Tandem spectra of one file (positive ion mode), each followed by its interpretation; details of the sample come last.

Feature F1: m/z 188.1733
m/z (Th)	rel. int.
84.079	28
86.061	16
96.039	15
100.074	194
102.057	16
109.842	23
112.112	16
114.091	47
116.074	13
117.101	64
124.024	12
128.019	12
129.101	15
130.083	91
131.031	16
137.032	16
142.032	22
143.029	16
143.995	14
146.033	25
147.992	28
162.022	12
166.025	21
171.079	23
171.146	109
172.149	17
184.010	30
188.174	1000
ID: Ion C9H22N3O+, likely [M+H]+ of C9H21N3O; structure open. Retention 0.3 min.

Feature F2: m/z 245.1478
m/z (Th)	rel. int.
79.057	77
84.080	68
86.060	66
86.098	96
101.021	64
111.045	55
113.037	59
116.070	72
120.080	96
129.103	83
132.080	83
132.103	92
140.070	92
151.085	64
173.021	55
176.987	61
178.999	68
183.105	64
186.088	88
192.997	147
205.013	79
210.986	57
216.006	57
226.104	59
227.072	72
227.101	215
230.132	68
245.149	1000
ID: Fragments with one fitting formula: 132.103 C6H14NO2+, 116.070 C5H10NO2+, 86.060 C4H8NO+, 84.080 C5H10N+. Retention 0.5 min.

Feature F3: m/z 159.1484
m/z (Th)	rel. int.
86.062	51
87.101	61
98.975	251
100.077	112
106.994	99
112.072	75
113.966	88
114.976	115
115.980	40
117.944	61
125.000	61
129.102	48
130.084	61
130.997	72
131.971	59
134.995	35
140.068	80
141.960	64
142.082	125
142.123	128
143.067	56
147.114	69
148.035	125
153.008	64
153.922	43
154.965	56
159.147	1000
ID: Tentative composition C8H19N2O+. Retention 0.8 min.

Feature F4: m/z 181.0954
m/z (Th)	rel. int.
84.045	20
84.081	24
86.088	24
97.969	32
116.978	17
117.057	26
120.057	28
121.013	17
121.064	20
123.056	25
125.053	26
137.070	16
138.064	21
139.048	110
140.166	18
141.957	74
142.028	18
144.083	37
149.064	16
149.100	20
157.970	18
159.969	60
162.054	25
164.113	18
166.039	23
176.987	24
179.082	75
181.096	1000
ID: Tentative composition C9H13N2O2+. May be an in-source fragment. Retention 1.7 min.

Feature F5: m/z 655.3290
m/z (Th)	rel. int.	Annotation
129.101	29	C6H13N2O+
183.109	39	C4H15N4O4+
187.109	40
188.066	40	C6H10N3O4+
205.100	49	C16H13+
227.098	50	C5H15N4O6+
231.134	282
232.137	45
260.041	39
289.116	29
293.070	28
328.149	44	C14H22N3O6+
338.169	28	C16H24N3O5+
345.696	28
425.201	77
445.229	28
461.153	33	C17H25N4O11+
461.238	34
482.238	32
503.713	28
521.137	32
522.130	28
558.212	29
558.279	256	C24H40N5O10+ (loss of C5H7NO)
559.279	42
652.348	54
653.284	47
655.329	1000	C29H47N6O11+ (precursor)
ID: Ion C29H47N6O11+, likely [M+H]+ of C29H46N6O11; structure open. Likely class: Carboxylic acids and derivatives. A better scan would help confirm this. Retention 1.9 min.
Chance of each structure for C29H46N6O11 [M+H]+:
- CC(C)C(NC(=O)C1CC(O)CN1C(=O)C(NC(=O)C1CC(O)CN1C(=O)C1CC(O)CN1C(=O)C1CCCN1)C(C)O)C(=O)O (in silico) (13%)
- none of these (87%)

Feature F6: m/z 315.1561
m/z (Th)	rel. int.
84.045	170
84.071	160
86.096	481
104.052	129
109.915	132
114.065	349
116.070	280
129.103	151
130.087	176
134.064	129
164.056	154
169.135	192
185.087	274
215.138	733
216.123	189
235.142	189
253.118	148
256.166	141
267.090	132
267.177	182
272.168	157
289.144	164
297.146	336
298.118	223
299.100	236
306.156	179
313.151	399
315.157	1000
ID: Mass differences fit H2O to 297.146. Fragments with one fitting formula: 116.070 C5H10NO2+, 86.096 C5H12N+, 84.045 C4H6NO+. Retention 2.1 min.

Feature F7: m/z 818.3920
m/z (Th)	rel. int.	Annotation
136.073	80
137.075	14
142.049	20	C6H8NO3+
184.070	14	C7H10N3O3+
199.107	25	C9H15N2O3+
215.100	14
227.100	42	C10H15N2O4+
231.132	109
233.126	106	C13H17N2O2+
261.123	59	C14H17N2O3+
262.125	23
310.136	16
314.169	14
328.147	47
332.181	22
374.166	24
425.201	26
445.227	15
544.226	14
558.277	263
559.279	72
560.276	14
588.270	43
655.328	90
656.333	55
815.432	14
816.358	14
818.393	1000	C38H56N7O13+ (precursor)
ID: Tentative composition C38H56N7O13+. Retention 2.3 min.

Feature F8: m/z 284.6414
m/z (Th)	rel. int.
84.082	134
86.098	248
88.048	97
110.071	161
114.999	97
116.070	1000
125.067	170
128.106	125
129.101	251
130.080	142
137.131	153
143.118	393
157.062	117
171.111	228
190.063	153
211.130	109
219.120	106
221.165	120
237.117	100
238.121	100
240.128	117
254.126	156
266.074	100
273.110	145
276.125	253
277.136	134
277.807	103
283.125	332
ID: Fragments with one fitting formula: 84.082 C5H10N+. Retention 2.3 min.

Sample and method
Species: Mus musculus
Acquired on: maXis
Material: feces
Strain: C57Bl/6
Health: no IgA
Method: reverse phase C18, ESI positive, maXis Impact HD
Time: 2 months
Antibiotics: none
Treatment: normal chow diet
Genotype: Iga knockout
Extract: ethanol-water (9:1)
Study: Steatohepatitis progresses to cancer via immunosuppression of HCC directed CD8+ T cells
